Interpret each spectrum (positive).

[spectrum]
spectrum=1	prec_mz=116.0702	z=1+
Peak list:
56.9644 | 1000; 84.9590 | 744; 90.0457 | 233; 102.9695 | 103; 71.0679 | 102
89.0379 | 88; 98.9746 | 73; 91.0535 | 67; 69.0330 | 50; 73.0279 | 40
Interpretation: Composition C5H10NO2+; not identified further. A better scan would help confirm this. Much of the strong signal is not assigned to this ion. RT = 2.9 min

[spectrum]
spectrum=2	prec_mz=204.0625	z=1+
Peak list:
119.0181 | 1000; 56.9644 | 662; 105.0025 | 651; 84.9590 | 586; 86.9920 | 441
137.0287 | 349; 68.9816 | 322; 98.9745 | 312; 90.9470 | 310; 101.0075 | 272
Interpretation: Tentative composition C9H11NNaO3+. This ion alone may not settle the call. Much of the strong signal is not assigned to this ion. RT = 2.9 min

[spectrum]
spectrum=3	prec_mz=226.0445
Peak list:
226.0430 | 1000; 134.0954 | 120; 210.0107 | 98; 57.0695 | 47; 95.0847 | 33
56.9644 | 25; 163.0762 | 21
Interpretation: No confident match or formula. RT = 2.9 min

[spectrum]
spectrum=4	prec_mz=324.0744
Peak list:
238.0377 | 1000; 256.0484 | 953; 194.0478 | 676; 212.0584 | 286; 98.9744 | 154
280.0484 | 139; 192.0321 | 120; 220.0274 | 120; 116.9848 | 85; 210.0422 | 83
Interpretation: Likely metal adduct ion. (p = 0.79). RT = 2.9 min

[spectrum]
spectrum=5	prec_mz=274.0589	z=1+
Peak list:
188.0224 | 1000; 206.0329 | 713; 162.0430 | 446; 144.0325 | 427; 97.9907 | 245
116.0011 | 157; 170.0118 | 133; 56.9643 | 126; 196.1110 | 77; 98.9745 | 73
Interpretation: Probably not a sample metabolite as such: calcium adduct ion, CaC9H16NO6+. (p = 0.81). RT = 2.9 min

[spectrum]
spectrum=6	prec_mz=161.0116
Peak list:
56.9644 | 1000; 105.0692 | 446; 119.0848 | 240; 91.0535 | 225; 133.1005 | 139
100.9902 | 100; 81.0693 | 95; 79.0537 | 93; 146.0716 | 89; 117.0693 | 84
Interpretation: Neutral losses: C2H4O2 to 100.9902. RT = 3.0 min

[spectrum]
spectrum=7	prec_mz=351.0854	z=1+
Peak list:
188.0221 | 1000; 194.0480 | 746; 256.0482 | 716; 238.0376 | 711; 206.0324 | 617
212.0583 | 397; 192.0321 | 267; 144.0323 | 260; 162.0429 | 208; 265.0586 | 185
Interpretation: Likely metal adduct ion. (p = 0.66). RT = 3.0 min

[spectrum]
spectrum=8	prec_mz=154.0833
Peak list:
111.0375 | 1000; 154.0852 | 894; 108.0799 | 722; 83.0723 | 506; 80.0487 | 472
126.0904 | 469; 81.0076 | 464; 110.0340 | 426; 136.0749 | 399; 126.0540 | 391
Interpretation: Small ions: 126.0904 C7H12NO+, 126.0540 C6H8NO2+, 110.0340 C4H4N3O+, 80.0487 C5H6N+. RT = 3.0 min

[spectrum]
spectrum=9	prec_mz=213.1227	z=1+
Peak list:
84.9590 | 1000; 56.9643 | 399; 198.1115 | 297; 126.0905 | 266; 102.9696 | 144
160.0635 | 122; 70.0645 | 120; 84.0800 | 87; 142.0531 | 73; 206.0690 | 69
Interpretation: Tentative composition C10H17N2O3+. Much of the strong signal is not assigned to this ion. RT = 3.0 min

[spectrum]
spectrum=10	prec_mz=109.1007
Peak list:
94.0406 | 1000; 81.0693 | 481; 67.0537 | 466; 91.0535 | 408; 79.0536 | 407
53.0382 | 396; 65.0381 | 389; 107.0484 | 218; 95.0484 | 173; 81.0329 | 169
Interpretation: Composition C8H13+; not identified further. May be an in-source fragment. (p = 0.99). RT = 3.0 min.
Fragment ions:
- 53.0382: C4H5+ (C4H8 lost)
- 65.0381: C5H5+ (C3H8 lost)
- 67.0537: C5H7+ (C3H6 lost)
- 79.0536: C6H7+ (C2H6 lost)
- 81.0693: C6H9+ (C2H4 lost)

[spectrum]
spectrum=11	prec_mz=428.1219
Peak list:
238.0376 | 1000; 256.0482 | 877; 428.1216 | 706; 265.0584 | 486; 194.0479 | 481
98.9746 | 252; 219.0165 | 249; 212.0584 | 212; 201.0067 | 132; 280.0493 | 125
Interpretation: Unassigned. RT = 3.1 min

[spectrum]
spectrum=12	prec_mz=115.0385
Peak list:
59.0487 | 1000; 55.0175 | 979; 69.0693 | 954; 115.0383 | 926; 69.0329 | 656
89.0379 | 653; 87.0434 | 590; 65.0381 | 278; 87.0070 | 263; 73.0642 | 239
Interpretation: Neutral losses: CO to 87.0434, C2H4 to 87.0070, CH2O2 to 69.0329, C2H4O2 to 55.0175. Small ions: 87.0434 C4H7O2+, 87.0070 C3H3O3+, 69.0329 C4H5O+, 65.0381 C5H5+, 59.0487 C3H7O+, 55.0175 C3H3O+. RT = 3.2 min

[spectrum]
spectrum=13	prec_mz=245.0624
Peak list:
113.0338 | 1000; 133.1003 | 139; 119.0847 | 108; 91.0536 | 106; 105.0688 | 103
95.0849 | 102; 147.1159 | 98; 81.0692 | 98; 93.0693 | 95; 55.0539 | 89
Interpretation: Small ions: 119.0847 C9H11+, 113.0338 C4H5N2O2+, 105.0688 C8H9+, 93.0693 C7H9+, 91.0536 C7H7+, 81.0692 C6H9+, 55.0539 C4H7+. RT = 3.2 min

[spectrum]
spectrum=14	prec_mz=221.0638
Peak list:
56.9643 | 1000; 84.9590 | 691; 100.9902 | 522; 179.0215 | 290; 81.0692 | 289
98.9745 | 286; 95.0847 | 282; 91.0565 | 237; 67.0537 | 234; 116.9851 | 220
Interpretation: Small ions: 95.0847 C7H11+, 81.0692 C6H9+, 67.0537 C5H7+. RT = 3.3 min

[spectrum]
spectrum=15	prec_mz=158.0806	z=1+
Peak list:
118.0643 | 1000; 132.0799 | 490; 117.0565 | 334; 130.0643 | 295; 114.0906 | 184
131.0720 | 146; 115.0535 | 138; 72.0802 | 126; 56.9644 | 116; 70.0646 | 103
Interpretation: Composition C7H12NO3+; not identified further. A better scan would help confirm this. Much of the strong signal is not assigned to this ion. RT = 3.5 min

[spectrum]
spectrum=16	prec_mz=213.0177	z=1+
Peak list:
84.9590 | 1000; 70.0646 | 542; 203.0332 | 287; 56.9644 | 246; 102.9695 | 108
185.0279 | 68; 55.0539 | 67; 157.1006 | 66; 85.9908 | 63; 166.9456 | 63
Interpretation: Not annotated. RT = 3.6 min

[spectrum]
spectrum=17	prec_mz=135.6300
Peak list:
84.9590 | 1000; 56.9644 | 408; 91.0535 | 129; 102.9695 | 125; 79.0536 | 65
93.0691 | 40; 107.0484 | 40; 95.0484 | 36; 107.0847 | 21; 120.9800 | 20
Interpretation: Not annotated. RT = 3.7 min

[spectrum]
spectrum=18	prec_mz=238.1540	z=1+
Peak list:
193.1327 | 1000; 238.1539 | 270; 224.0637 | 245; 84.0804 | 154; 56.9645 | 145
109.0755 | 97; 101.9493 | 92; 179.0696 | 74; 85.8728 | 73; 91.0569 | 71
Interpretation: Tentative composition C12H20N3O2+. The call may need more than this one scan. (p = 0.69). RT = 3.7 min.
Fragment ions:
- 84.0804: C5H10N+
- 109.0755: C6H9N2+
- 193.1327: C11H17N2O+ (CH3NO lost)
- 238.1539: C12H20N3O2+ (precursor)

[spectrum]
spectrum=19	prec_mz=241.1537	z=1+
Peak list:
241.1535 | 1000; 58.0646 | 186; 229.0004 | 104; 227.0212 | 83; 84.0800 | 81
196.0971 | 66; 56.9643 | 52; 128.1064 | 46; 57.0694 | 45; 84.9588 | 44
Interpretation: Tentatively Ethamivan, CCN(CC)C(=O)c1ccc(O)c(OC)c1 (C12H17NO3, [M+NH4]+). RT = 3.8 min

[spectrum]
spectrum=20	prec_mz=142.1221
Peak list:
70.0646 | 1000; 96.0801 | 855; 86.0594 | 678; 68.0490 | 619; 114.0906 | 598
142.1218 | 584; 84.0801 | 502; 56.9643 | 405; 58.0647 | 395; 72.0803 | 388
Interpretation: Likely formula C8H15NO ([M+H]+, ion C8H16NO+). (p = 0.79). RT = 3.8 min.
Fragment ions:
- 58.0647: C3H8N+ (C5H8O lost)
- 68.0490: C4H6N+ (C4H10O lost)
- 70.0646: C4H8N+ (C4H8O lost)
- 72.0803: C4H10N+ (C4H6O lost)
- 84.0801: C5H10N+ (C3H6O lost)
- 86.0594: C4H8NO+ (C4H8 lost)
- 96.0801: C6H10N+ (C2H6O lost)
- 114.0906: C6H12NO+ (C2H4 lost)
- 142.1218: C8H16NO+ (precursor)

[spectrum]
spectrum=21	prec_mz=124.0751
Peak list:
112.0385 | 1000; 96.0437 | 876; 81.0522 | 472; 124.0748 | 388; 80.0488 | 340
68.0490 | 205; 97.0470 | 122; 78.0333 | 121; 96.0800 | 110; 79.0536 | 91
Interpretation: Likely formula C7H9NO ([M+H]+, ion C7H10NO+). (p = 0.72). RT = 3.8 min.
Fragment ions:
- 68.0490: C4H6N+ (C3H4O lost)
- 78.0333: C5H4N+ (C2H6O lost)
- 79.0536: C6H7+ (CH3NO lost)
- 80.0488: C5H6N+ (C2H4O lost)
- 96.0437: C5H6NO+ (C2H4 lost)
- 96.0800: C6H10N+ (CO lost)
- 124.0748: C7H10NO+ (precursor)

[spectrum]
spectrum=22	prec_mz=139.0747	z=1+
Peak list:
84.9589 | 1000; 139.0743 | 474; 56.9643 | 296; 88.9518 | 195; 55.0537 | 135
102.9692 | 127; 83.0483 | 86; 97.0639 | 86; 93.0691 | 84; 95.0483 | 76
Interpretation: Tentative composition C8H11O2+. Much of the strong signal is not assigned to this ion. RT = 3.8 min

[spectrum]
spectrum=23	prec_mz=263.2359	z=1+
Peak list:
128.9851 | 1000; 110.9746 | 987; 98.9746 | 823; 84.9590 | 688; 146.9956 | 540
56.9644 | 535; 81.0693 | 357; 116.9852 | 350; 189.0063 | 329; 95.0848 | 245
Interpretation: Tentative composition C18H31O+. Much of the strong signal is not assigned to this ion. RT = 3.9 min

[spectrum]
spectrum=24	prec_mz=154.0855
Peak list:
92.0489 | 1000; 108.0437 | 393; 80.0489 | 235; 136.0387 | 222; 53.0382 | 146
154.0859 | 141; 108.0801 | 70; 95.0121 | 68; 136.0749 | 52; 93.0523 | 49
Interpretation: Tentative composition C8H12NO2+. (p = 0.89). RT = 4.0 min.
Fragment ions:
- 53.0382: C4H5+
- 80.0489: C5H6N+ (C3H6O2 lost)
- 92.0489: C6H6N+ (C2H6O2 lost)
- 95.0121: C5H3O2+ (C3H9N lost)
- 108.0437: C6H6NO+ (C2H6O lost)
- 108.0801: C7H10N+ (CH2O2 lost)
- 136.0749: C8H10NO+ (H2O lost)
- 154.0859: C8H12NO2+ (precursor)

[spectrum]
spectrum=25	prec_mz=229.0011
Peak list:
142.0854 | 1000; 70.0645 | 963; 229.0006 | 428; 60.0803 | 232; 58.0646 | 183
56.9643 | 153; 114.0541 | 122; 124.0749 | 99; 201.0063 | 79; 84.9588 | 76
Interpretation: Unassigned. RT = 4.0 min

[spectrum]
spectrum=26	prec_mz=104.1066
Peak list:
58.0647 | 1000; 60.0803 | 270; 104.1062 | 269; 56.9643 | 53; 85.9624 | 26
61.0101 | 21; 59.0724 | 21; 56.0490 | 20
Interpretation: Tentatively Choline, C[N+](C)(C)CCO or a related isomer (C5H14NO, [M]+). Likely class: Organonitrogen compounds. (p = 0.62). RT = 4.0 min.
Fragment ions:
- 58.0647: C3H8N+ (C2H6O lost)
- 60.0803: C3H10N+ (C2H4O lost)
- 104.1062: C5H14NO+ (precursor)
Possible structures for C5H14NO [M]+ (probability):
- Choline, C[N+](C)(C)CCO, p=46%
- other, p=54%

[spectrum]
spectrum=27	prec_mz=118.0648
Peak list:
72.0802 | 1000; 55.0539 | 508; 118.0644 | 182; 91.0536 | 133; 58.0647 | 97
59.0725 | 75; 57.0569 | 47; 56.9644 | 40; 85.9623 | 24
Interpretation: Tentative composition C8H8N+. Much of the strong signal is not assigned to this ion. RT = 4.1 min

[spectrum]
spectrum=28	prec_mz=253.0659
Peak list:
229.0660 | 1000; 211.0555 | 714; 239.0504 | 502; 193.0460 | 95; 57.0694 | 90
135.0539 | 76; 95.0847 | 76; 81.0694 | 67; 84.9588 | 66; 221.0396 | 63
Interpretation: Neutral losses: C2H2O to 211.0555. Small ions: 95.0847 C7H11+, 81.0694 C6H9+, 57.0694 C4H9+. Candidate ion formulas, none certain: C8H17N2O3S2+ (score 0.14, explains 79%). RT = 4.1 min

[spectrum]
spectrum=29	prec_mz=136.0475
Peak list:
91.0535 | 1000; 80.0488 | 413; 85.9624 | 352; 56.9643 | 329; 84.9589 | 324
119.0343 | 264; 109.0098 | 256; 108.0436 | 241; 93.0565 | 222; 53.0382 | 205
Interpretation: Composition C4H7N3NaO+; not identified further. This ion alone may not settle the call. Much of the strong signal is not assigned to this ion. RT = 4.1 min

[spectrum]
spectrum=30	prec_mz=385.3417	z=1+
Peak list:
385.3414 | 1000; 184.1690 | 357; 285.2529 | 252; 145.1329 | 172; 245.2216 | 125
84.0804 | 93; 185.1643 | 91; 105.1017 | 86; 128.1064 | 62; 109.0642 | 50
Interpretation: Small ions: 145.1329 C7H17N2O+, 128.1064 C7H14NO+, 109.0642 C7H9O+, 105.1017 C4H13N2O+, 84.0804 C5H10N+. RT = 4.1 min

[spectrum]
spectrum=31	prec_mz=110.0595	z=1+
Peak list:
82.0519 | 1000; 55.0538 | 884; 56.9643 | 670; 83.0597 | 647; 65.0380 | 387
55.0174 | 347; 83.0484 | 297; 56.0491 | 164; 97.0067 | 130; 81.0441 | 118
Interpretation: Composition C6H8NO+; not identified further. A better scan would help confirm this. Much of the strong signal is not assigned to this ion. RT = 4.2 min

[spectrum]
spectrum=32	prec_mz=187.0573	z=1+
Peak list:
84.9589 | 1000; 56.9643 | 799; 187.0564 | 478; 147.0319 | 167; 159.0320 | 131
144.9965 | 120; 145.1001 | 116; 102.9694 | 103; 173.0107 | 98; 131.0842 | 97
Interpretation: Probably not a sample metabolite as such: calcium adduct ion, CaC6H15N2S+. (p = 0.51). RT = 4.2 min

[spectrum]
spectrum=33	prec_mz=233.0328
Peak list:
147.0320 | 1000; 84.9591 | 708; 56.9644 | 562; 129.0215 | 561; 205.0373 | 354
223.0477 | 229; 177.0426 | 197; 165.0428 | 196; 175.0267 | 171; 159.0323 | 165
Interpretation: Probably not a sample metabolite as such: calcium adduct ion, CaC7H13O6+. (p = 0.70). RT = 4.3 min

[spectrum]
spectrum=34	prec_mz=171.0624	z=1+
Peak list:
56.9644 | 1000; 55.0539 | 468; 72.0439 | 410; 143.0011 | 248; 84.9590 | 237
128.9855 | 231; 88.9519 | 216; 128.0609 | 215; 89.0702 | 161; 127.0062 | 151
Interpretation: Tentative composition C6H12NaO4+. Much of the strong signal is not assigned to this ion. RT = 4.3 min

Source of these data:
Sample origin: Homo sapiens
Instrument: Orbitrap Fusion Lumos
This injection: method: C18 HSS T3, positive mode; material: plasma (NIST RM 8231 suite); extract: cold ethanol protein precipitation; group: suite 2 material C
Study: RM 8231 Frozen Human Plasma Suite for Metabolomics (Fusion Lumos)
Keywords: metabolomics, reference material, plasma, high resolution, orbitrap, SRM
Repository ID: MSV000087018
